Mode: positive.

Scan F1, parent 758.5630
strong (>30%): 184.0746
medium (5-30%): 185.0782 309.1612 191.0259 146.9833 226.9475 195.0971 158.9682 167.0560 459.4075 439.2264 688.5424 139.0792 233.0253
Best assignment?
Probably PC 34:2, C42H80NO8P, as [M+H]+. Retention time: 12.4 min.
Peak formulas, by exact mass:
m/z 309.1612 C17H26O3P+
m/z 158.9682 CH4O7P+
m/z 146.9833 C4H4O4P+

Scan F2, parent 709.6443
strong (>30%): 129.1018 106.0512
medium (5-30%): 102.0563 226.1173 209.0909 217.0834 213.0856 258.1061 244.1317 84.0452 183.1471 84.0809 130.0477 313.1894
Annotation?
Fragments with one fitting formula: 102.0563 C4H8NO2+, 84.0809 C5H10N+, 84.0452 C4H6NO+. Commonly read as 84.0809 (lysine or pipecolate immonium), 84.0452 (glutamate or glutamine fragment), though other structures fit. Retention time: 3.3 min.

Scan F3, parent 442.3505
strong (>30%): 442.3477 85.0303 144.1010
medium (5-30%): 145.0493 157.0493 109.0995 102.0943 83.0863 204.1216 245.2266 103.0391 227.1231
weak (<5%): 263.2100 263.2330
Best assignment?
Fragments with one fitting formula: 103.0391 C4H7O3+, 83.0863 C6H11+. Retention time: 6.6 min.

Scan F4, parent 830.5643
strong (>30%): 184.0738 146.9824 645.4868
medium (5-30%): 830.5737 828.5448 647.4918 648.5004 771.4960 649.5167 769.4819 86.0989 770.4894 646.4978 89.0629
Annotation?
Ion C48H81NO8P+, likely [M+H]+ of C48H80NO8P; structure open. Class: Glycerophospholipids. Retention time: 9.9 min.
Peak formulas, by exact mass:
m/z 830.5737 C48H81NO8P+ (precursor)
m/z 771.4960 C45H72O8P+ (loss of C3H9N)
m/z 770.4894 C45H71O8P+•

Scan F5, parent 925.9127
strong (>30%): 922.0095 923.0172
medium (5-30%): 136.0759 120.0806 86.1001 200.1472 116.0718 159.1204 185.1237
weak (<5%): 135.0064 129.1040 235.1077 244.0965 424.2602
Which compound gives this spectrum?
Fragments with one fitting formula: 120.0806 C8H10N+, 116.0718 C5H10NO2+. Retention time: 5.6 min.

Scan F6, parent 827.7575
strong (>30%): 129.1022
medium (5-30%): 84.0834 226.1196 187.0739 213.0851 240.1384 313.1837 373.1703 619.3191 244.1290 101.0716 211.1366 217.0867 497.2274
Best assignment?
Fragments with one fitting formula: 101.0716 C4H9N2O+. Retention time: 3.3 min.

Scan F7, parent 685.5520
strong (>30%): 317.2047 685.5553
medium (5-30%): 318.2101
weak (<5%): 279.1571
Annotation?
Best ion formula, uncertain: C45H74NaO3+. A better scan would help confirm this. Much of the strong signal is not assigned to this ion. Retention time: 12.7 min.

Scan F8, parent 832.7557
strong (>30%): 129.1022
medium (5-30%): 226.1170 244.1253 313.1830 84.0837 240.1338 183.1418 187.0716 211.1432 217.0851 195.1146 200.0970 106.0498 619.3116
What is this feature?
Fragments with one fitting formula: 106.0498 C3H8NO3+. Retention time: 3.4 min.

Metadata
Source: Mus musculus
Mass spectrometer: maXis 4G
Sample metadata: material: esophagus; extract: methanol-water (7:3); treatment: glycocholic acid gavage
Data set: Bile acids gavage experiment
Tags: bile acids, mice
